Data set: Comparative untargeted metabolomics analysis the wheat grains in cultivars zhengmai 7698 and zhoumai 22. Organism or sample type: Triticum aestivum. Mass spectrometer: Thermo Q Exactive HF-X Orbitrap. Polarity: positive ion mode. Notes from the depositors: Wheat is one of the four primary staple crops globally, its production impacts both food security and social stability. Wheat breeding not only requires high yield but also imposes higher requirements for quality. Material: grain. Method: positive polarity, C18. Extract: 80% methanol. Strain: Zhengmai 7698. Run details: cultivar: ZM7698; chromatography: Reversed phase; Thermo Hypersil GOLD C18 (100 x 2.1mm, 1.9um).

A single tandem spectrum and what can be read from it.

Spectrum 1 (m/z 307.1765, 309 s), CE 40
70.0658:8 <C4H8N+>
72.0815:6 <C4H10N+>
85.0290:7 <C4H5O2+>
103.0393:7 <C4H7O3+>
114.1031:9 <C5H12N3+>
117.0340:6 <C8H5O+>
119.0492:6 <C8H7O+>
127.0390:9 <C6H7O3+>
145.0284:33 <C9H5O2+>
146.0812:13 <C6H12NO3+>
147.0441:61 <C9H7O2+>
177.0548:62 <C10H9O3+>
290.1469:5
307.1765:100 <C15H23N4O3+ (precursor)>
Interpretation: Tentatively Feruloyl agmatine, COc1cc(C=CC(=O)NCCCCNC(=N)N)ccc1O (C15H22N4O3, [M+H]+). Confidence 0.56.
Chance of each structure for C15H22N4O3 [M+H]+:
  Feruloyl agmatine, COc1cc(C=CC(=O)NCCCCNC(=N)N)ccc1O, p=0.56
  not listed, p=0.44
